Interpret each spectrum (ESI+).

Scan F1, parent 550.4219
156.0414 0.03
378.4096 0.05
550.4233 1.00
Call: Tentative composition C29H61NO6P+. It comes off at 16.1 min.
Peak formulas, by exact mass: m/z 156.0414 C3H11NO4P+ | m/z 378.4096 C26H52N+ | m/z 550.4233 C29H61NO6P+ (precursor)

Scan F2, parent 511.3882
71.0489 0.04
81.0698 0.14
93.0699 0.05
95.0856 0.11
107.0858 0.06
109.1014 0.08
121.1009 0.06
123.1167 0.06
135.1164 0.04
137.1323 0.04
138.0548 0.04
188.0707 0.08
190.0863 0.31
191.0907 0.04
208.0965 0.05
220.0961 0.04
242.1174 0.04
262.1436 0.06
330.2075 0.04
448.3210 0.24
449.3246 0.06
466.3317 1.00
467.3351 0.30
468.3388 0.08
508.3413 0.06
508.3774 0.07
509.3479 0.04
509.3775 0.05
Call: Tentative composition C32H51N2O3+. It comes off at 16.1 min.
Peak formulas, by exact mass: m/z 71.0489 C4H7O+ | m/z 81.0698 C6H9+ | m/z 93.0699 C7H9+ | m/z 95.0856 C7H11+ | m/z 107.0858 C8H11+ | m/z 109.1014 C8H13+ | m/z 121.1009 C9H13+ | m/z 123.1167 C9H15+ | m/z 135.1164 C10H15+ | m/z 137.1323 C10H17+ | m/z 188.0707 C11H10NO2+ | m/z 190.0863 C11H12NO2+ | m/z 208.0965 C11H14NO3+ | m/z 242.1174 C15H16NO2+ | m/z 262.1436 C15H20NO3+ | m/z 448.3210 C30H42NO2+ (loss of C2H9NO) | m/z 466.3317 C30H44NO3+ (loss of C2H7N)

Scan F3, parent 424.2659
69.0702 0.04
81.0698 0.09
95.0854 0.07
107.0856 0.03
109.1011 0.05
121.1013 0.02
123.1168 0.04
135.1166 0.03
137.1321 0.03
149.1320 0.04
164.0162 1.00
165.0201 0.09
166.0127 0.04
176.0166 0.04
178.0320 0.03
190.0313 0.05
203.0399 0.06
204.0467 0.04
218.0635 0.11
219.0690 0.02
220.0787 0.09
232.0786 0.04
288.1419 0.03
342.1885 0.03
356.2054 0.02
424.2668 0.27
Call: Likely formula C27H37NOS ([M+H]+, ion C27H38NOS+). Class: Prenol lipids. It comes off at 16.2 min.
Peak formulas, by exact mass: m/z 81.0698 C6H9+ | m/z 95.0854 C7H11+ | m/z 109.1011 C8H13+ | m/z 123.1168 C9H15+ | m/z 149.1320 C11H17+ | m/z 164.0162 C8H6NOS+ | m/z 176.0166 C9H6NOS+ | m/z 190.0313 C10H8NOS+ | m/z 204.0467 C11H10NOS+ | m/z 218.0635 C12H12NOS+ | m/z 220.0787 C12H14NOS+ | m/z 232.0786 C13H14NOS+ | m/z 424.2668 C27H38NOS+ (precursor)

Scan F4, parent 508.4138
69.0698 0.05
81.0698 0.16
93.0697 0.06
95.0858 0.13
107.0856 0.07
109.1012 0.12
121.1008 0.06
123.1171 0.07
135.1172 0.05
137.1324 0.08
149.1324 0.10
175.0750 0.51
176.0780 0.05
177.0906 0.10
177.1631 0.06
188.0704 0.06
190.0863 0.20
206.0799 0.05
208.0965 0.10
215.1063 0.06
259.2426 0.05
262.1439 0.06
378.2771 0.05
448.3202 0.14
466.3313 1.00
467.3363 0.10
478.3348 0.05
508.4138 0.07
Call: Fragments with one fitting formula: 149.1324 C11H17+, 137.1324 C10H17+, 123.1171 C9H15+, 121.1008 C9H13+, 109.1012 C8H13+, 107.0856 C8H11+, 95.0858 C7H11+, 93.0697 C7H9+, 81.0698 C6H9+, 69.0698 C5H9+. It comes off at 16.3 min.

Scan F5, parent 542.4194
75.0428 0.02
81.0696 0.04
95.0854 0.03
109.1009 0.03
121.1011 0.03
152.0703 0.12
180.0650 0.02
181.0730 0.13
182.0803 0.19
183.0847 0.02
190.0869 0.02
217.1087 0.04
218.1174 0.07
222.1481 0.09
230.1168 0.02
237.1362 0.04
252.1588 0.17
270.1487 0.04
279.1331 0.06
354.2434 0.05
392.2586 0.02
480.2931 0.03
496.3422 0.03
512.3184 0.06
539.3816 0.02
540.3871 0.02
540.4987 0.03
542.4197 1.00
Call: Tentative composition C34H56NO4+. It comes off at 16.4 min.
Peak formulas, by exact mass: m/z 81.0696 C6H9+ | m/z 95.0854 C7H11+ | m/z 109.1009 C8H13+ | m/z 121.1011 C9H13+ | m/z 152.0703 C8H10NO2+ | m/z 180.0650 C9H10NO3+ | m/z 181.0730 C9H11NO3+• | m/z 182.0803 C9H12NO3+ | m/z 217.1087 C13H15NO2+• | m/z 218.1174 C13H16NO2+ | m/z 222.1481 C13H20NO2+ | m/z 230.1168 C14H16NO2+ | m/z 237.1362 C13H19NO3+• | m/z 252.1588 C14H22NO3+ | m/z 270.1487 C17H20NO2+ | m/z 354.2434 C23H32NO2+ | m/z 542.4197 C34H56NO4+ (precursor)

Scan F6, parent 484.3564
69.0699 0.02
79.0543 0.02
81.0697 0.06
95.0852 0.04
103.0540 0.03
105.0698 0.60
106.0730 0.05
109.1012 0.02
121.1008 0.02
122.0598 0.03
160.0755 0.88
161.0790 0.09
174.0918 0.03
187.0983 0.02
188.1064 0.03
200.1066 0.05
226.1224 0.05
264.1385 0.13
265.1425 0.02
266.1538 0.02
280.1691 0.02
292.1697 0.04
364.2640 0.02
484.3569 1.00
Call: Formula candidates: C34H46NO+ (score 0.67, explains 84%). Top candidate: [M+H]+ of C34H45NO. Assuming C34H46NO+: fragment formulas: 292.1697 C20H22NO+, 264.1385 C18H18NO+, 226.1224 C15H16NO+, 200.1066 C13H14NO+, 160.0755 C10H10NO+, 105.0698 C8H9+, 95.0852 C7H11+, 81.0697 C6H9+. It comes off at 16.5 min.

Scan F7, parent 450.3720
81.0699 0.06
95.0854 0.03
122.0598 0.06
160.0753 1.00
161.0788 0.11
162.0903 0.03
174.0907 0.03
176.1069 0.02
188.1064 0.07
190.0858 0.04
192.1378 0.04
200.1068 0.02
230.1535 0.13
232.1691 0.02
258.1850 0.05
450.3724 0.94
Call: Tentative composition C31H48NO+. It comes off at 16.6 min.
Peak formulas, by exact mass: m/z 81.0699 C6H9+ | m/z 122.0598 C7H8NO+ | m/z 160.0753 C10H10NO+ | m/z 188.1064 C12H14NO+ | m/z 192.1378 C12H18NO+ | m/z 230.1535 C15H20NO+ | m/z 258.1850 C17H24NO+ | m/z 450.3724 C31H48NO+ (precursor)

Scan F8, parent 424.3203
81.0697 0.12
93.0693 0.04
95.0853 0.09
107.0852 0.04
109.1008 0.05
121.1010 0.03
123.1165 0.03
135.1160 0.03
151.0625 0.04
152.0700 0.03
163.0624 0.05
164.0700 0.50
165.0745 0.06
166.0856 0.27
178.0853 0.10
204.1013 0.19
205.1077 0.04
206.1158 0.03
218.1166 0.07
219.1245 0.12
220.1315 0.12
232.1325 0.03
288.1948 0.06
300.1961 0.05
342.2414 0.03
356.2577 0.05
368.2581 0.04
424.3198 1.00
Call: Likely formula C28H41NO2 ([M+H]+, ion C28H42NO2+). Class: Prenol lipids. It comes off at 16.9 min.
Peak formulas, by exact mass: m/z 81.0697 C6H9+ | m/z 93.0693 C7H9+ | m/z 95.0853 C7H11+ | m/z 107.0852 C8H11+ | m/z 109.1008 C8H13+ | m/z 121.1010 C9H13+ | m/z 123.1165 C9H15+ | m/z 135.1160 C10H15+ | m/z 152.0700 C8H10NO2+ | m/z 164.0700 C9H10NO2+ | m/z 166.0856 C9H12NO2+ | m/z 178.0853 C10H12NO2+ | m/z 204.1013 C12H14NO2+ | m/z 218.1166 C13H16NO2+ | m/z 219.1245 C13H17NO2+• | m/z 232.1325 C14H18NO2+ | m/z 288.1948 C18H26NO2+ | m/z 300.1961 C19H26NO2+ | m/z 342.2414 C22H32NO2+ (loss of C6H10) | m/z 356.2577 C23H34NO2+ (loss of C5H8) | m/z 368.2581 C24H34NO2+ (loss of C4H8) | m/z 424.3198 C28H42NO2+ (precursor)

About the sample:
Source: Ircinia (sponge)
Preparation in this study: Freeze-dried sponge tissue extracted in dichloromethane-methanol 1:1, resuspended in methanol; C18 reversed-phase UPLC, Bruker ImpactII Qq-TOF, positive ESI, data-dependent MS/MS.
Extract: dichloromethane-methanol (1:1)
Setting: Solomon Islands
Method: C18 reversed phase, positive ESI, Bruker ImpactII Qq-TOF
Material: frozen sponge tissue
Title: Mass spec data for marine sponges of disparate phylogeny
